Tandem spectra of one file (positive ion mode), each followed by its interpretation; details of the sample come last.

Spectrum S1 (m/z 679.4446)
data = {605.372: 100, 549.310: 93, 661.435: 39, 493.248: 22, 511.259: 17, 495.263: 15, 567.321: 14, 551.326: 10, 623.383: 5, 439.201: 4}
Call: No confident formula. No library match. It comes off at 50.2 min.

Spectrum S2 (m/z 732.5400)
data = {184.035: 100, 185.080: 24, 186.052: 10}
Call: No confident formula. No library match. It comes off at 50.4 min.

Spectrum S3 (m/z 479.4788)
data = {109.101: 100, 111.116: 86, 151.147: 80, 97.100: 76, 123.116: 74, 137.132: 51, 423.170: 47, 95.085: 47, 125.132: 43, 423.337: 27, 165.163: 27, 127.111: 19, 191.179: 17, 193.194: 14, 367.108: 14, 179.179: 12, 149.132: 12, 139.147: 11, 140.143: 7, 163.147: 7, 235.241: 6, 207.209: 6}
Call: By mass alone: 165.163 C12H21+, 163.147 C12H19+, 151.147 C11H19+, 149.132 C11H17+, 140.143 C9H18N+, 139.147 C10H19+, 137.132 C10H17+, 125.132 C9H17+, 123.116 C9H15+, 111.116 C8H15+, 109.101 C8H13+, 97.100 C7H13+, 95.085 C7H11+. No confident formula. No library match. It comes off at 50.5 min.

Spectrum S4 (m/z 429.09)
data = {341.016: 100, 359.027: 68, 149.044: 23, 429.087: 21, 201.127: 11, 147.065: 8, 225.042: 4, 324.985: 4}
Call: Reads as siloxane background ion. It comes off at 50.5 min.

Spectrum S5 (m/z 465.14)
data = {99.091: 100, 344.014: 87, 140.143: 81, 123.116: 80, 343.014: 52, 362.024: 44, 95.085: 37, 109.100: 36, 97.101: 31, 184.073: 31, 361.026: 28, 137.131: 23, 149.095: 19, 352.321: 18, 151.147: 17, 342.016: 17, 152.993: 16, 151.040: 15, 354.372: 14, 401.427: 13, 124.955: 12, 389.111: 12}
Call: By mass alone: 151.147 C11H19+, 140.143 C9H18N+, 137.131 C10H17+, 123.116 C9H15+, 109.100 C8H13+, 99.091 C5H11N2+, 97.101 C7H13+, 95.085 C7H11+. No confident formula. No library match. It comes off at 50.6 min.

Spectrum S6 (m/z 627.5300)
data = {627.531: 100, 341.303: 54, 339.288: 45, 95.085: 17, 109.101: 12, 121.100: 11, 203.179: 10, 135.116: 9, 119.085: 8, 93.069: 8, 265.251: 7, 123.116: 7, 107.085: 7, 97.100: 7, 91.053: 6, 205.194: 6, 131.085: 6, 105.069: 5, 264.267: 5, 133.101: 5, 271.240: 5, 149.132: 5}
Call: By mass alone: 149.132 C11H17+, 135.116 C10H15+, 133.101 C10H13+, 131.085 C10H11+, 123.116 C9H15+, 121.100 C9H13+, 119.085 C9H11+, 109.101 C8H13+, 107.085 C8H11+, 105.069 C8H9+, 97.100 C7H13+, 95.085 C7H11+, 93.069 C7H9+, 91.053 C7H7+. No confident formula. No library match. It comes off at 50.8 min.

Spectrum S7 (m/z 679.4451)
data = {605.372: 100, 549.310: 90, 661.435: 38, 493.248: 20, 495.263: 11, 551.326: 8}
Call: No confident formula. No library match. It comes off at 51.3 min.

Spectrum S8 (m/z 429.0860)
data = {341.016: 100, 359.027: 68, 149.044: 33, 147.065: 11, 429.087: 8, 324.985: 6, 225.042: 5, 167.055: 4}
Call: Reads as siloxane background ion. It comes off at 51.6 min.

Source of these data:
Sample origin: Homo sapiens
Acquired on: LTQ Orbitrap Velos
Study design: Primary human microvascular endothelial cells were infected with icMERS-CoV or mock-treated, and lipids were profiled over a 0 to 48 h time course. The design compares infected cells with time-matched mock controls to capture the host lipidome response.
Extract: MPLEx chloroform phase (lipids)
Method: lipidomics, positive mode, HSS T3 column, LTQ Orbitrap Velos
Time: 0 h
Treatment: icMERS-CoV infection
Material: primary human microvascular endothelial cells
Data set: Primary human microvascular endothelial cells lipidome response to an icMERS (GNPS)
